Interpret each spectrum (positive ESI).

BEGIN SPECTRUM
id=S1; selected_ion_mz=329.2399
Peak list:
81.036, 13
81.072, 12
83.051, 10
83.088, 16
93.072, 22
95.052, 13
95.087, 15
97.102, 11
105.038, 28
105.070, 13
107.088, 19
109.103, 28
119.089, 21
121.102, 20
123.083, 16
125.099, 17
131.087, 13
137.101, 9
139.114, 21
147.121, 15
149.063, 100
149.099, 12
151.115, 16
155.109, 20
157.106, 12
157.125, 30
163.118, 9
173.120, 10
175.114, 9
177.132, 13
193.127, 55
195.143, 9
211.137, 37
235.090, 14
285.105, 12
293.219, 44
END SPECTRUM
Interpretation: Mass differences fit 2 H2O to 293.219. By mass alone: 121.102 C9H13+, 109.103 C8H13+, 97.102 C7H13+, 95.087 C7H11+, 93.072 C7H9+. Formula: undetermined. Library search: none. Elutes at 297 s.

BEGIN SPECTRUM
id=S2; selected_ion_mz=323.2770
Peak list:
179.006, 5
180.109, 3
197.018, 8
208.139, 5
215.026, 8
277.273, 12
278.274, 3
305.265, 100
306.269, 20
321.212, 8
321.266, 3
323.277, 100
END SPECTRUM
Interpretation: Mass differences fit H2O to 305.265, CH2O2 to 277.273. Formula: undetermined. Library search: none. Elutes at 307 s.

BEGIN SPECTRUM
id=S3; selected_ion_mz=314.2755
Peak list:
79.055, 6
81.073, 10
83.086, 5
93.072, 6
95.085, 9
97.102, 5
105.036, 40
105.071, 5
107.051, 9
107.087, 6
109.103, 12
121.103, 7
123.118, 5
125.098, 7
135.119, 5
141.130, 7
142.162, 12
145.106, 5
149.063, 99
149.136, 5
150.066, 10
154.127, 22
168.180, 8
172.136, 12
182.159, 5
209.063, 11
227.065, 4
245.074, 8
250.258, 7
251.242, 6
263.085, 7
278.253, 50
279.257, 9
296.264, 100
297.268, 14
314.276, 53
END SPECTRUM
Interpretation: Mass differences fit H2O to 296.264, 2 H2O to 278.253. By mass alone: 109.103 C8H13+, 107.087 C8H11+, 97.102 C7H13+, 93.072 C7H9+, 79.055 C6H7+. Formula: undetermined. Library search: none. Elutes at 291 s.

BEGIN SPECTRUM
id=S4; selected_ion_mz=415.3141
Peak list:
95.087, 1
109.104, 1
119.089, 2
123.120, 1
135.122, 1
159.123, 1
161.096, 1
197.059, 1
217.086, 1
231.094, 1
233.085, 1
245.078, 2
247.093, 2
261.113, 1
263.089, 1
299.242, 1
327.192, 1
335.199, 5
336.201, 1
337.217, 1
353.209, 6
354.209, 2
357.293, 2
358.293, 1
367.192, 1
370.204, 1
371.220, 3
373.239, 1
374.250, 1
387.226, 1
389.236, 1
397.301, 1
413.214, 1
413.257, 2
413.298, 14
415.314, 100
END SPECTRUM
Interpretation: Mass differences fit H2O to 397.301. By mass alone: 95.087 C7H11+. Formula: undetermined. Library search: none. Elutes at 333 s.

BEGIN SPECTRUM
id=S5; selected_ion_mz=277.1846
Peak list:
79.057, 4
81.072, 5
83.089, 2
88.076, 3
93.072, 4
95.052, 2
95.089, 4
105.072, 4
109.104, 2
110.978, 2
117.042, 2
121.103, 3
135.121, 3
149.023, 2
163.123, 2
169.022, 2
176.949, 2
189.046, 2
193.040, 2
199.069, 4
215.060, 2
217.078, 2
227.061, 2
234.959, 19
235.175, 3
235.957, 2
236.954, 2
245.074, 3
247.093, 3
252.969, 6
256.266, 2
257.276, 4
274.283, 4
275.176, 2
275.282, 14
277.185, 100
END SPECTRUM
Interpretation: Mass differences fit C2H2O to 235.175. By mass alone: 121.103 C9H13+, 93.072 C7H9+, 88.076 C4H10NO+. Formula: undetermined. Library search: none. Elutes at 315 s.

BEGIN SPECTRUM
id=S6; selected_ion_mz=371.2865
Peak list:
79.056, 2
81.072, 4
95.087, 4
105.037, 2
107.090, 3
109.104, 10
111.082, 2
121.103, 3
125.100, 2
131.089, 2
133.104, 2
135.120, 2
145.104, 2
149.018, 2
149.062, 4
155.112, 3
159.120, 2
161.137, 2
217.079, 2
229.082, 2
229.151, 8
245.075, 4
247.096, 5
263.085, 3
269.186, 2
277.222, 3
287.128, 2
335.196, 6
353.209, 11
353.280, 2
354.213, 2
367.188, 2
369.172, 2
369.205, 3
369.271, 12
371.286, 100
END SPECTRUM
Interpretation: By mass alone: 121.103 C9H13+, 95.087 C7H11+. Formula: undetermined. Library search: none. Elutes at 330 s.

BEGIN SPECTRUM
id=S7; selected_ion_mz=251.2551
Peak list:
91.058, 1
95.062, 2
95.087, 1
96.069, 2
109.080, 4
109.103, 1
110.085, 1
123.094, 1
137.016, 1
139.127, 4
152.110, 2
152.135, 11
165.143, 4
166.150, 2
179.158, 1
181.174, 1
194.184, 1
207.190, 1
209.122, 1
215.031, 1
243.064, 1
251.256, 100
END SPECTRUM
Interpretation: Formula: undetermined. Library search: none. Elutes at 325 s.

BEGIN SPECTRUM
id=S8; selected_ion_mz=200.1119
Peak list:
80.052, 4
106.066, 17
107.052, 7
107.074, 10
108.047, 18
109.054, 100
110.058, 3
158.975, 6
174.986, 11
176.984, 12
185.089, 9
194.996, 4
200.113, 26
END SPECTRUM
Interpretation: Tentative formulas, best first: C10H18NOS+ (score 0.45, explains 55%). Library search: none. Elutes at 305 s.

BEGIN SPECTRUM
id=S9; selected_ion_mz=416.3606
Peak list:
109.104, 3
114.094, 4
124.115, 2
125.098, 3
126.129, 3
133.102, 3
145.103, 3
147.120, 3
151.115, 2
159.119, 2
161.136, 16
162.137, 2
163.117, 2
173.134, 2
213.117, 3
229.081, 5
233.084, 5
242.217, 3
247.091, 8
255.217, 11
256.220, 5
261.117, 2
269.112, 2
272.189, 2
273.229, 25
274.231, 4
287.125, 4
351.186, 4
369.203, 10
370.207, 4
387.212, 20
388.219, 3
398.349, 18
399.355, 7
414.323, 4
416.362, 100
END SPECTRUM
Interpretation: Mass differences fit H2O to 398.349. By mass alone: 126.129 C8H16N+, 125.098 C8H13O+. Formula: undetermined. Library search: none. Elutes at 300 s.

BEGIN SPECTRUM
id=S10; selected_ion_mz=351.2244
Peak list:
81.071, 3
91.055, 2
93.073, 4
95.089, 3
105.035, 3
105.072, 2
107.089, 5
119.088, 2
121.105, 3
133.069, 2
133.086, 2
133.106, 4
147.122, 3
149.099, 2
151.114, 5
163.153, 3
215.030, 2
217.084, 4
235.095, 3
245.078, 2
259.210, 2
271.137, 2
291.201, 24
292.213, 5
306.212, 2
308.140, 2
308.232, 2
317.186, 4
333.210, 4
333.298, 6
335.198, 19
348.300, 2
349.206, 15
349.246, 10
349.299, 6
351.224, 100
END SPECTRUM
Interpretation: Mass differences fit C2H4O2 to 291.201. By mass alone: 81.071 C6H9+. Formula: undetermined. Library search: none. Elutes at 330 s.

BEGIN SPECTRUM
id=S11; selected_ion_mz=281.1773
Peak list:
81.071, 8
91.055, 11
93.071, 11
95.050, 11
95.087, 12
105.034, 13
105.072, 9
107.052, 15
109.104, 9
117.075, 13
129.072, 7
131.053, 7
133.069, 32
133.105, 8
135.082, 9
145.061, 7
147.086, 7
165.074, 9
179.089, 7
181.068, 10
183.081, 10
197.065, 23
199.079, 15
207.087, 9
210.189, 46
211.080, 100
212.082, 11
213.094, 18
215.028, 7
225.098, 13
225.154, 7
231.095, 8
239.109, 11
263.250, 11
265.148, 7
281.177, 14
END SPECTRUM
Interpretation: By mass alone: 95.087 C7H11+, 93.071 C7H9+, 81.071 C6H9+. Formula: undetermined. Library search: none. Elutes at 302 s.

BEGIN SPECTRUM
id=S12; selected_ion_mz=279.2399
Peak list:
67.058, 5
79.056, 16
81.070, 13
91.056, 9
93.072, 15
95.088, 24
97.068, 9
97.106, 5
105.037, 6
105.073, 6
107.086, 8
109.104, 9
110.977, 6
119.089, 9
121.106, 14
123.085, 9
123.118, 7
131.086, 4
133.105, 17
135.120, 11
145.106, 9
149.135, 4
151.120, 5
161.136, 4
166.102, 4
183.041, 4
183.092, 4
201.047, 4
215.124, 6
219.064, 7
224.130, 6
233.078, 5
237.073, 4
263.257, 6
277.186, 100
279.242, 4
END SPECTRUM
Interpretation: By mass alone: 79.056 C6H7+. Formula: undetermined. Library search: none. Elutes at 325 s.

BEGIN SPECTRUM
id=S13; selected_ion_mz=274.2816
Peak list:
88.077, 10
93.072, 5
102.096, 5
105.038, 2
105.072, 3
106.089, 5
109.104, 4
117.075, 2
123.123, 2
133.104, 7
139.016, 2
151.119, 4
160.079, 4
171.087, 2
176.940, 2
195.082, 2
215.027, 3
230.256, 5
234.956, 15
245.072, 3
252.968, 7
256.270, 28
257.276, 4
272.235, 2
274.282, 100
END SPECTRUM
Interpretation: Mass differences fit H2O to 256.270. Formula: undetermined. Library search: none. Elutes at 315 s.

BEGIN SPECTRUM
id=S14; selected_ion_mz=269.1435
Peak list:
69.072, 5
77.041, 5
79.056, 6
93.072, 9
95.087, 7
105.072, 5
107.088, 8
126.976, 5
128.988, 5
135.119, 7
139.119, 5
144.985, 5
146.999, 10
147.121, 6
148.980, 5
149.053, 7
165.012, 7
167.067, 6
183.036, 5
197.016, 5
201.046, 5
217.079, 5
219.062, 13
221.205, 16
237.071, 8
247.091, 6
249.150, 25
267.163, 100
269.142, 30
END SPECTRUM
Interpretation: By mass alone: 135.119 C10H15+, 95.087 C7H11+, 79.056 C6H7+. Formula: undetermined. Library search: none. Elutes at 321 s.

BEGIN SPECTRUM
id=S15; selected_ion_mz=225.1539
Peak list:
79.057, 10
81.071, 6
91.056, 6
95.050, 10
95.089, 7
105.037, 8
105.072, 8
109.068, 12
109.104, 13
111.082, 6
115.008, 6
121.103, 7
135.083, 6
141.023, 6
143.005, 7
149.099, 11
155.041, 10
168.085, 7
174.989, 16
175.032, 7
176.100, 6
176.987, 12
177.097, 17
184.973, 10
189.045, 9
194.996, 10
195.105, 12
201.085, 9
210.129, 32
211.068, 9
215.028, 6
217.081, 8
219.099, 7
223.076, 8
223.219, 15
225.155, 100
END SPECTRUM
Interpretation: Formula: undetermined. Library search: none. Elutes at 301 s.

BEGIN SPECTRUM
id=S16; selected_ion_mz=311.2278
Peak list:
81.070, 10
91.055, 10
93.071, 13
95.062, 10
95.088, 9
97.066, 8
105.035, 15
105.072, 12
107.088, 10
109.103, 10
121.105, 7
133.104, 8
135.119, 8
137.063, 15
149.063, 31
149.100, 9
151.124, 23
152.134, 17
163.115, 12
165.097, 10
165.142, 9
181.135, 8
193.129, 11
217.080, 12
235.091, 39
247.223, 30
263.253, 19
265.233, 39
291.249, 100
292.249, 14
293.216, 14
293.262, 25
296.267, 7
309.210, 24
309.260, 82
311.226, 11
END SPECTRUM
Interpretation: Mass differences fit H2O to 293.216. By mass alone: 151.124 C9H15N2+, 109.103 C8H13+, 95.062 C5H7N2+, 93.071 C7H9+. Formula: undetermined. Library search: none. Elutes at 294 s.

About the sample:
Sample origin: Homo sapiens
MS platform: impact
Run details: material: Stool; method: C18 RP-UHPLC, positive mode, Bruker Maxis Impact
Data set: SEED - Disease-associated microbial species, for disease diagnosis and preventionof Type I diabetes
